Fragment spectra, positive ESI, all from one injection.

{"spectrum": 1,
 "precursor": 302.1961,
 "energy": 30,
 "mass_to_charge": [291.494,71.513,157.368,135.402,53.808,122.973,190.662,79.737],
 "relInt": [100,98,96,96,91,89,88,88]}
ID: Ion formula probably C15H28NO5+. This scan alone may not settle the call. Some main peaks are unassigned, so the spectrum may be mixed. Observed at 484 s.

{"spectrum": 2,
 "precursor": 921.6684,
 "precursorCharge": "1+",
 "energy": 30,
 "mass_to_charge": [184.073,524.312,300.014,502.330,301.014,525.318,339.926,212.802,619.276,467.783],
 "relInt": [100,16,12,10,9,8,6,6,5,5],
 "annotation": ["C5H15NO4P+","C28H47NO6P+","C10H9N2O7P+•","C33H44NO3+","","C25H50O9P+","","","",""]}
ID: Likely the lipid PC 44:7;O (C52H90NO9P, [M+NH4]+). Observed at 484 s.

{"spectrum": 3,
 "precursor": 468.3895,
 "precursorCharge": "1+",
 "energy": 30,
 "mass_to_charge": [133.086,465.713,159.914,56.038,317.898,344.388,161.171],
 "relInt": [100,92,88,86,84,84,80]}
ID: Ion formula probably C24H54NO7+. This scan alone may not settle the call. Some main peaks are unassigned, so the spectrum may be mixed. Observed at 484 s.

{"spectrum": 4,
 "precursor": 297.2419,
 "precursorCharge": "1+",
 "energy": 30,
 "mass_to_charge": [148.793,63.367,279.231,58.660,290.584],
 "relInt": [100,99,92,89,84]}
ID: Ion formula C18H33O3+; adduct and structure open. This scan alone may not settle the call. Some main peaks are unassigned, so the spectrum may be mixed. The spectrum may be mixed. Observed at 484 s.

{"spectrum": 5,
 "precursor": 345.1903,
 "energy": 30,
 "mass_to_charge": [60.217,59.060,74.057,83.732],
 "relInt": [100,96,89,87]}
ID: Ion formula probably C17H29O7+. Another ion of the same compound would help confirm this. Some main peaks are unassigned, so the spectrum may be mixed. The spectrum may be mixed. Observed at 484 s.

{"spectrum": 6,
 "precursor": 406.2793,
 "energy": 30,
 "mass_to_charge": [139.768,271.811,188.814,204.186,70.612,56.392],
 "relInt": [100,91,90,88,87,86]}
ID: Ion formula probably C20H40NO7+. Another ion of the same compound would help confirm this. Some main peaks are unassigned, so the spectrum may be mixed. The spectrum may be mixed. Observed at 484 s.

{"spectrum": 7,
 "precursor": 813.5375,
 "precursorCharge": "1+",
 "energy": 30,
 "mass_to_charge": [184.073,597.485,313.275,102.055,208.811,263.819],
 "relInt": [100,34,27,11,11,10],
 "annotation": ["C5H15NO4P+","","","C4H8NO2+","",""]}
ID: Ion formula probably C43H78N2O10P+. Another ion of the same compound would help confirm this. Observed at 485 s.

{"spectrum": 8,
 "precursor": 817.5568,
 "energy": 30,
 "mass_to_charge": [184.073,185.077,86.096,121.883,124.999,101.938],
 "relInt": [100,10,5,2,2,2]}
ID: Ion formula probably C47H79NO8P+. Observed at 485 s.

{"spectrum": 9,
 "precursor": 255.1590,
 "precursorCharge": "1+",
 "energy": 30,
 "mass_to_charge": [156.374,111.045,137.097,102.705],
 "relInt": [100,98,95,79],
 "annotation": ["","C6H7O2+ loss of C8H16O2","C9H13O+ loss of C5H10O3",""]}
ID: Ion formula probably C14H23O4+. This scan alone may not settle the call. Observed at 485 s.
Structure candidates for C14H22O4 [M+H]+, most likely first: methyl 5,5-dimethyl-8-methylidene-4,9-dioxodecanoate, C=C(CCC(C)(C)C(=O)CCC(=O)OC)C(C)=O (0.04); CCCC1C(=O)CC(C(C)C)C(C(=O)OC)C1=O (0.03); CCCC1C(=O)C(C(=O)OC)CC(C(C)C)C1=O (0.03); something else (0.90)

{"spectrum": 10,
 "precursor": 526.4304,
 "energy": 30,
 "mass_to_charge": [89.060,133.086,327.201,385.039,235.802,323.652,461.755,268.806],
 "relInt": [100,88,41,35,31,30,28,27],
 "annotation": ["","","C14H31O8+ loss of C13H29N","","","","",""]}
ID: Ion formula probably C27H60NO8+. This scan alone may not settle the call. The spectrum may be mixed. Observed at 485 s.

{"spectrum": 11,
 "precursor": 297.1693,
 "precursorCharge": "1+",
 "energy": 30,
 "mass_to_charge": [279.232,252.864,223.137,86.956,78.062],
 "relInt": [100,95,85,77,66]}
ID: Ion formula C16H25O5+; adduct and structure open. Another ion of the same compound would help confirm this. Some main peaks are unassigned, so the spectrum may be mixed. The spectrum may be mixed. Observed at 486 s.

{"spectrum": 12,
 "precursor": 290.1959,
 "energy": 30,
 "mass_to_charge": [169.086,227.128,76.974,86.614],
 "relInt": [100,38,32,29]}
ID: Ion formula probably C14H28NO5+. This scan alone may not settle the call. Some main peaks are unassigned, so the spectrum may be mixed. The spectrum may be mixed. Observed at 486 s.

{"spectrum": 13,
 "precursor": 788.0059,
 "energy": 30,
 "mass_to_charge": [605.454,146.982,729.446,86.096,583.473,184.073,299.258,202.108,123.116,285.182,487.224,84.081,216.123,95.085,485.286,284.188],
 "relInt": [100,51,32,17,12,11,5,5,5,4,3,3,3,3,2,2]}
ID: Small ions: 123.116 C9H15+, 86.096 C5H12N+. Formula: undetermined. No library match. The spectrum may be mixed. Observed at 486 s.

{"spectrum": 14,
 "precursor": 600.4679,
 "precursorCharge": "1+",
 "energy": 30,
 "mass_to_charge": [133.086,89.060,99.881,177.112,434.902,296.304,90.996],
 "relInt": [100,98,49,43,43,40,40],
 "annotation": ["C6H13O3+","C4H9O2+","","C8H17O4+","","",""]}
ID: [M+NH4]+ of C30H62O10; probably Polidocanol, CCCCCCCCCCCCOCCOCCOCCOCCOCCOCCOCCOCCOCCO or a near isomer. Likely class: Organooxygen compounds. Observed at 486 s.
Structure candidates for C30H62O10 [M+NH4]+, most likely first: Polidocanol, CCCCCCCCCCCCOCCOCCOCCOCCOCCOCCOCCOCCOCCO (0.77); something else (0.23)

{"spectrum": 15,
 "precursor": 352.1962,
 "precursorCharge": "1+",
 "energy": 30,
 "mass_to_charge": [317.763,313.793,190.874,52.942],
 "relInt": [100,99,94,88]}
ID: Ion formula C15H30NO8+; adduct and structure open. Another ion of the same compound would help confirm this. Some main peaks are unassigned, so the spectrum may be mixed. The spectrum may be mixed. Observed at 486 s.

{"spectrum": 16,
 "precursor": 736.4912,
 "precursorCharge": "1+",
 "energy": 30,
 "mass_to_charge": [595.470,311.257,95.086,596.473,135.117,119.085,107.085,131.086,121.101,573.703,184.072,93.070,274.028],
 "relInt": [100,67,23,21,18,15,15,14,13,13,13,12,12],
 "annotation": ["","C19H35O3+","C7H11+","","C10H15+","C9H11+","C8H11+","C10H11+","C9H13+","","","C7H9+",""]}
ID: Ion formula C41H71NO8P+; adduct and structure open. Likely class: Glycerophospholipids. Observed at 487 s.

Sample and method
Source: Caenorhabditis elegans
Instrument: Thermo Orbitrap ID-X Tribrid
Study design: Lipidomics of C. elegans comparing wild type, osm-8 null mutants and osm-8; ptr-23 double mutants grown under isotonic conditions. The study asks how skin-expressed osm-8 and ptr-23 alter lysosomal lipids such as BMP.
Sample: genotype: osm-8(dr170) mutant; material: whole worms (day 1 adults); time: day 1 adult; medium: NGM plates with OP50, 51 mM NaCl; method: positive mode lipidomics, C18
Study: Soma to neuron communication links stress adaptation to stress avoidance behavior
